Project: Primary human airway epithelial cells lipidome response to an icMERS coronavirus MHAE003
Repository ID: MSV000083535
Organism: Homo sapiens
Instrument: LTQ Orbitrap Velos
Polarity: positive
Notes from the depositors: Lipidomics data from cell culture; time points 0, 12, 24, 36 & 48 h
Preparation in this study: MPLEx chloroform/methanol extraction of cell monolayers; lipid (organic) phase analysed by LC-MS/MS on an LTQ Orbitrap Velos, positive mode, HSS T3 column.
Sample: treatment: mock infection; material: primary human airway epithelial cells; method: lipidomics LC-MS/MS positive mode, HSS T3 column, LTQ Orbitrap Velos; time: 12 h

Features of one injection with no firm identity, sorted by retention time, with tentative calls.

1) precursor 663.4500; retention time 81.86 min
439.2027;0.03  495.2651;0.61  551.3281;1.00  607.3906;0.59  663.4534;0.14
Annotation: [M+H]+ of C42H63O4P, probably Tris(2,4-di-tert-butylphenyl)phosphate, CC(C)(C)c1ccc(OP(=O)(Oc2ccc(C(C)(C)C)cc2C(C)(C)C)Oc2ccc(C(C)(C)C)cc2C(C)(C)C)c(C(C)(C)C)c1. Likely class: Organic phosphoric acids and derivatives.
Fragment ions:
- 495.2651: C30H40O4P+
- 551.3281: C34H48O4P+
- 607.3906: C38H56O4P+ (C4H8 lost)
- 663.4534: precursor
Ranked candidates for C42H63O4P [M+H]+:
- Tris(2,4-di-tert-butylphenyl)phosphate, CC(C)(C)c1ccc(OP(=O)(Oc2ccc(C(C)(C)C)cc2C(C)(C)C)Oc2ccc(C(C)(C)C)cc2C(C)(C)C)c(C(C)(C)C)c1 (0.80)
- tris(3,5-ditert-butylphenyl) phosphate, CC(C)(C)c1cc(OP(=O)(Oc2cc(C(C)(C)C)cc(C(C)(C)C)c2)Oc2cc(C(C)(C)C)cc(C(C)(C)C)c2)cc(C(C)(C)C)c1 (0.04)
- not listed (0.16)

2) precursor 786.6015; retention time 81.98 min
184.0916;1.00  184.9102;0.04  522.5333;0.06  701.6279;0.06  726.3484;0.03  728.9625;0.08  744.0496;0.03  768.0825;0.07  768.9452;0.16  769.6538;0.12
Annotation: Tentative composition C44H85NO8P+. This scan alone may not settle the call. Some main peaks are unassigned, so the spectrum may be mixed.

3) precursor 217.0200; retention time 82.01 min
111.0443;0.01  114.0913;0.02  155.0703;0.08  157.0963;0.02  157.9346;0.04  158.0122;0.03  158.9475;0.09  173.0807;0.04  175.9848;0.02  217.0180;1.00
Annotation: Formula: undetermined. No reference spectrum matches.

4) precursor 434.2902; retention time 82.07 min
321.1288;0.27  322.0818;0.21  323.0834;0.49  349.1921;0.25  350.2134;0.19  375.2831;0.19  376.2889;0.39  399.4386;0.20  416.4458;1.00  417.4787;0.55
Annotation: Tentative composition C25H40NO5+. Some main peaks are unassigned, so the spectrum may be mixed.

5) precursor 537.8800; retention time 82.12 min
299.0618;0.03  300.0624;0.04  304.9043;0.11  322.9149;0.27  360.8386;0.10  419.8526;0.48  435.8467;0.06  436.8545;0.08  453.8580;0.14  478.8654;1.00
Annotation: Likely inorganic or metal-containing ion.

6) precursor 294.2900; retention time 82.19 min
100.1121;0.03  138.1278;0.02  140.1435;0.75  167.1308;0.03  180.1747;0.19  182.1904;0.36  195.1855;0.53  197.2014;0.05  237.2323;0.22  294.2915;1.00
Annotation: Ion C18H36N3+, likely [M+H]+ of C18H35N3; structure open.
Fragment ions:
- 140.1435: C9H18N+
- 180.1747: C12H22N+
- 182.1904: C12H24N+
- 195.1855: C12H23N2+ (C6H13N lost)
- 197.2014: C12H25N2+ (C6H11N lost)
- 237.2323: C15H29N2+ (C3H7N lost)
- 294.2915: precursor

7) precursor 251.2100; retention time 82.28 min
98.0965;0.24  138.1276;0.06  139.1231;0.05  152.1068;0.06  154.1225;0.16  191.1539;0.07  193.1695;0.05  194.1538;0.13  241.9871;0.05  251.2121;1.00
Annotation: Ranked ion formulas (unconfirmed): C15H27N2O+ 0.87. If right, neutral C15H26N2O, [M+H]+. Under C15H27N2O+: fragment formulas: 194.1538 C12H20NO+, 193.1695 C12H21N2+, 191.1539 C12H19N2+, 154.1225 C9H16NO+, 152.1068 C9H14NO+, 139.1231 C8H15N2+, 138.1276 C9H16N+, 98.0965 C6H12N+. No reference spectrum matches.

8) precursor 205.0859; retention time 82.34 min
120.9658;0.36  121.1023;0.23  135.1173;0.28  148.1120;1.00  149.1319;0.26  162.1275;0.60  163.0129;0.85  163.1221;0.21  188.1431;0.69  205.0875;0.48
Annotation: Small ions: 121.1023 C9H13+. Formula: undetermined. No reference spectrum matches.

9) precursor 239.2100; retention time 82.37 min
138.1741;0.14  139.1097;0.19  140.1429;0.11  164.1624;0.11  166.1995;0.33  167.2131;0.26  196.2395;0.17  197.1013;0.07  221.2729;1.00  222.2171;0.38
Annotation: The ion is C14H27N2O+. This scan alone may not settle the call. Some main peaks are unassigned, so the spectrum may be mixed.

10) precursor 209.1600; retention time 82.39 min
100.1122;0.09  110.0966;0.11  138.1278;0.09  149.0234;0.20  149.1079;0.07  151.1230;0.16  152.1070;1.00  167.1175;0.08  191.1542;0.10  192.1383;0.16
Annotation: Formula: undetermined. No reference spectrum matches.

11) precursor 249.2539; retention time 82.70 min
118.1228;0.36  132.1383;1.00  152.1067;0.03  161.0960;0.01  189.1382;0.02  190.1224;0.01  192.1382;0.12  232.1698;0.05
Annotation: Small ions: 132.1383 C7H18NO+, 118.1228 C6H16NO+. Formula: undetermined. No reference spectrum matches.

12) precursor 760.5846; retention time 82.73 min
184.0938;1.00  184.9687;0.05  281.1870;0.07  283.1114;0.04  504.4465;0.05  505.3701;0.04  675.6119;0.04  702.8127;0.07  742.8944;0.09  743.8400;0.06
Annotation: Tentative composition C42H83NO8P+.

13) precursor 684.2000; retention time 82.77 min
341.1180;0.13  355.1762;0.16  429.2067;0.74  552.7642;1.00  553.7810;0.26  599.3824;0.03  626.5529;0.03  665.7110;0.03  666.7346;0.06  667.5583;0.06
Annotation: Likely siloxane background ion. This scan alone may not settle the call.

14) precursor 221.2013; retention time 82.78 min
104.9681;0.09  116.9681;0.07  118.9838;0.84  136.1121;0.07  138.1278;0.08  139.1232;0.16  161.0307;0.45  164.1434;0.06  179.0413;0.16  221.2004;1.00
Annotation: Tentative composition C14H25N2+. Another ion of the same compound would help confirm this.

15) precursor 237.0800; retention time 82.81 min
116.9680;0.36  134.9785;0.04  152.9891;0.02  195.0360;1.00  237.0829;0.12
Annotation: Likely calcium adduct ion: CaC8H21O3S+.
